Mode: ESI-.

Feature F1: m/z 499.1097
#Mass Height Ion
52.9929 2
59.0138 72 C2H3O2-
85.0297 3
87.0083 22 C3H3O3-
96.9600 74
111.0085 13 C5H3O3-
119.0500 33 C8H7O-
145.0294 77 C9H5O2-
153.0567 4
161.0246 16 C9H5O3-
163.0400 100 C9H7O3-
180.2246 3
189.0557 56 C11H9O3-
332.2150 3
356.2723 3
413.1085 19 C18H21O11- loss of C3H2O3
Interpretation: Ion C21H23O14-, likely [M-H]- of C21H24O14; structure open. Estimated probability 0.74. CE 27.5.

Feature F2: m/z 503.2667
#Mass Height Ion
53.0333 1
58.0296 6 C2H4NO-
59.0136 1 C2H3O2-
74.0247 12 C2H4NO2-
87.9377 1
96.0454 2 C5H6NO-
116.0505 12 C8H6N-
124.0765 5 C7H10NO-
135.1691 1
142.0665 2 C10H8N-
157.0770 6 C10H9N2-
159.0925 3 C10H11N2-
203.0829 19 C11H11N2O2-
219.1499 11 C13H19N2O-
284.1118 1
374.2069 2
415.9587 1
503.2667 100 C29H35N4O4- (precursor)
Interpretation: Ion C29H35N4O4-, likely [M-H]- of C29H36N4O4; structure open. Estimated probability 0.73. CE 27.5.

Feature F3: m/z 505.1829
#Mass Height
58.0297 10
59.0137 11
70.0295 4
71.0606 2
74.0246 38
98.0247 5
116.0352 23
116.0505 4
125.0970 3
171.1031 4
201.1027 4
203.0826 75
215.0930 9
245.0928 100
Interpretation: Tentative formulas, best first: C24H29N2O10- (93% of fragment height). If right, neutral C24H30N2O10, [M-H]-. If C24H29N2O10-: main product ions: 245.0928 C13H13N2O3-, 215.0930 C10H15O5-, 203.0826 C11H11N2O2-, 171.1031 C9H15O3-, 116.0505 C8H6N-, 116.0352 C4H6NO3-, 98.0247 C4H4NO2-, 74.0246 C2H4NO2-, 70.0295 C3H4NO-, 59.0137 C2H3O2-, 58.0297 C2H4NO-. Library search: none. CE 27.5.

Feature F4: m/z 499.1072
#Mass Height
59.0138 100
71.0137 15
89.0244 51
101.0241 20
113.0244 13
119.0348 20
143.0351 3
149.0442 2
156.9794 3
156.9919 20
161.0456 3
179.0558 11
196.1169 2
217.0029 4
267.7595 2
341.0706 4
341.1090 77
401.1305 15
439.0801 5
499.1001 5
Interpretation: Losses from the precursor: H3PO4 to 401.1305. By mass alone: 113.0244 C5H5O3-, 101.0241 C4H5O3-, 89.0244 C3H5O3-, 71.0137 C3H3O2-, 59.0138 C2H3O2-. Possible markers: 89.0244 (lactate). No confident formula. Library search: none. CE 27.5.

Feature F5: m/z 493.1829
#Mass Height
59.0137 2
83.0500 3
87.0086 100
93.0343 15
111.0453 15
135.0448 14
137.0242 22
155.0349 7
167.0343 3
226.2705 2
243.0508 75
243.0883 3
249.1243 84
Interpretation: Tentative formulas, best first: C23H29N2O10- (87% of fragment height). If right, neutral C23H30N2O10, [M-H]-. If C23H29N2O10-: peaks explained: 249.1243 C13H17N2O3-, 243.0508 C10H11O7-, 155.0349 C7H7O4-, 137.0242 C7H5O3-, 135.0448 C8H7O2-, 111.0453 C6H7O2-, 93.0343 C6H5O-, 87.0086 C3H3O3-. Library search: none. CE 27.5.

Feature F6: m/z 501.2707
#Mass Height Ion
59.0138 100 C2H3O2-
501.2695 2 C25H41O10- (precursor)
Interpretation: Ion C25H41O10-, likely [M-H]- of C25H42O10; structure open. Estimated probability 0.82. CE 27.5.

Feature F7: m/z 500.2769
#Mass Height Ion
72.0090 6 C2H2NO2-
83.0249 2
93.0347 9 C6H5O-
119.0501 15 C8H7O-
127.0876 3
128.0717 5 C6H10NO2-
130.0872 2
134.0614 6 C8H8NO-
146.0613 2
155.0825 12 C7H11N2O2-
163.0400 29 C9H7O3-
175.0866 2
180.0666 100 C9H10NO3-
218.1421 2
223.1454 23 C12H19N2O2-
241.1557 15 C12H21N2O3-
249.1617 2
275.2131 59 C17H27N2O-
319.2030 47 C18H27N2O3-
447.2164 8
448.2241 2
462.2411 19
464.2477 2
500.2775 65 C27H38N3O6- (precursor)
Interpretation: Best ion formula, uncertain: C27H38N3O6-. Estimated probability 0.81. CE 27.5.

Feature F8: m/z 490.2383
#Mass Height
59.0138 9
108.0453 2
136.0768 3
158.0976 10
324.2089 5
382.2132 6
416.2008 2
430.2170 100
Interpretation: Losses from the precursor: C2H4O2 to 430.2170. Tentative formulas, best first: C25H36N3O5S- (81% of fragment height). If right, neutral C25H37N3O5S, [M-H]-. If C25H36N3O5S-: peaks explained: 430.2170 C23H32N3O3S-, 382.2132 C22H28N3O3-, 324.2089 C20H26N3O-, 158.0976 C11H12N-, 59.0138 C2H3O2-. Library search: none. CE 27.5.

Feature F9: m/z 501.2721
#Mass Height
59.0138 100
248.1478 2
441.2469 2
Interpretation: By mass alone: 59.0138 C2H3O2-. Tentative formulas, best first: C26H37N4O6- (65% of fragment height). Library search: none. CE 27.5.

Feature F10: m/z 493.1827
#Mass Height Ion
59.0138 52 C2H3O2-
71.0138 7 C3H3O2-
73.0294 17 C3H5O2-
85.0293 7 C4H5O2-
89.0241 5 C3H5O3-
101.0241 18 C4H5O3-
113.0242 8 C5H5O3-
123.0326 7
136.0405 15 C7H6NO2-
149.0480 11 C8H7NO2-•
150.0561 7 C8H8NO2-
152.0714 19 C8H10NO2-
224.1086 6 C15H14NO-
237.0659 6
238.0745 31 C14H10N2O2-•
242.0693 26 C13H10N2O3-•
243.1137 57 C14H15N2O2-
253.0983 33 C15H13N2O2-
255.1140 14 C15H15N2O2-
266.0695 7
267.1139 14 C16H15N2O2-
271.1089 100 C15H15N2O3-
285.1237 7
295.1073 18 C14H17NO6-•
301.1439 24
313.1162 22 C14H19NO7-•
331.1578 26 C22H21NO2-•
433.2425 16
Interpretation: Best ion formula, uncertain: C23H29N2O10-. Estimated probability 0.68. CE 27.5.

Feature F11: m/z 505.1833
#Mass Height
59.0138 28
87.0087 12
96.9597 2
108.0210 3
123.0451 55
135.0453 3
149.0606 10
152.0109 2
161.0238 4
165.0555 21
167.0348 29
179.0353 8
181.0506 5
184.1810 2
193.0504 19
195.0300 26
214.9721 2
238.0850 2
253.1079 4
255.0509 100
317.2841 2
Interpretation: By mass alone: 123.0451 C7H7O2-, 87.0087 C3H3O3-, 59.0138 C2H3O2-. No confident formula. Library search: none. CE 27.5.

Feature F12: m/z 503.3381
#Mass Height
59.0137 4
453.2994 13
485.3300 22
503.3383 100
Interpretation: [M-H]- of C30H48O6; best candidate, uncertain: Myrianthic acid, CC1CCC2(C(=O)O)CCC3(C)C(=CCC4C5(C)CC(O)C(O)C(C)(CO)C5CCC43C)C2C1(C)O. CE 27.5.

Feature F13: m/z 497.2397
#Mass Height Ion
59.0137 100 C2H3O2-
Interpretation: Best ion formula, uncertain: C25H37O10-. Estimated probability 0.82. CE 27.5.

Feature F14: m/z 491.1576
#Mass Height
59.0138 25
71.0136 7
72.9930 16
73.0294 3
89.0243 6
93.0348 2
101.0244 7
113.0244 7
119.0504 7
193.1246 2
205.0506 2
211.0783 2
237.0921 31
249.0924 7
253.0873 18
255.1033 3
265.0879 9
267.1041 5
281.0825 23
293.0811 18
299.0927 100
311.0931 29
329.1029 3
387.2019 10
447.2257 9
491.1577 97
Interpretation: By mass alone: 113.0244 C5H5O3-, 101.0244 C4H5O3-, 89.0243 C3H5O3-, 72.9930 C2HO3-, 71.0136 C3H3O2-, 59.0138 C2H3O2-. Tentative formulas, best first: C24H27O11- (86% of fragment height); C25H23N4O7- (92% of fragment height). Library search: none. CE 27.5.

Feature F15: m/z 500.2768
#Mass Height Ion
72.0090 5 C2H2NO2-
93.0344 9 C6H5O-
119.0501 19 C8H7O-
127.0876 4 C6H11N2O-
130.0872 3
134.0610 4 C8H8NO-
146.0609 5 C9H8NO-
155.0824 12 C7H11N2O2-
163.0401 30 C9H7O3-
175.0874 5 C10H11N2O-
180.0665 100 C9H10NO3-
203.1184 2
218.1418 5
223.1453 22 C12H19N2O2-
241.1557 15 C12H21N2O3-
275.2129 54 C17H27N2O-
319.2028 48 C18H27N2O3-
462.2387 2
500.2771 63 C27H38N3O6- (precursor)
Interpretation: Best ion formula, uncertain: C27H38N3O6-. Estimated probability 0.81. CE 27.5.

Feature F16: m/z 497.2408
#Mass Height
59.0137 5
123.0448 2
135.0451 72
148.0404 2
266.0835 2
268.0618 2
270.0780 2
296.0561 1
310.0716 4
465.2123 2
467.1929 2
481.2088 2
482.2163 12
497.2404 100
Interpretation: By mass alone: 59.0137 C2H3O2-. Tentative formulas, best first: C26H33N4O6- (86% of fragment height). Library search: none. CE 27.5.

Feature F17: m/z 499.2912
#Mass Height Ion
59.0137 21 C2H3O2-
71.0139 8 C3H3O2-
73.0293 18 C3H5O2-
75.8921 4
100.1016 4
127.1552 4
191.0716 4 C11H11O3-
232.9668 4
255.2102 5
273.2232 6 C19H29O-
277.2173 100 C18H29O2-
278.9462 6
287.1884 5
291.2327 46 C19H31O2-
319.2272 7
495.2654 5
Interpretation: Best ion formula, uncertain: C26H43O9-. Estimated probability 0.54. CE 27.5.

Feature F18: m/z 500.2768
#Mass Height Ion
72.0090 6 C2H2NO2-
93.0344 7 C6H5O-
119.0503 14 C8H7O-
128.0713 2
134.0610 5 C8H8NO-
136.0768 2
137.0714 2
146.0609 3
155.0827 11 C7H11N2O2-
163.0401 32 C9H7O3-
169.0984 2
175.0869 4
180.0666 100 C9H10NO3-
205.1343 2
218.1417 5
223.1451 20 C12H19N2O2-
241.1556 14 C12H21N2O3-
275.2130 52 C17H27N2O-
319.2027 44 C18H27N2O3-
500.2776 67 C27H38N3O6- (precursor)
Interpretation: Best ion formula, uncertain: C27H38N3O6-. Estimated probability 0.81. CE 27.5.

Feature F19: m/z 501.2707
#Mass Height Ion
59.0138 100 C2H3O2-
501.2676 5 C25H41O10- (precursor)
Interpretation: Best ion formula, uncertain: C25H41O10-. Estimated probability 0.71. CE 27.5.

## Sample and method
Organism listed for the study: Selaginella moellendorffii
MS platform: Q Exactive
Title: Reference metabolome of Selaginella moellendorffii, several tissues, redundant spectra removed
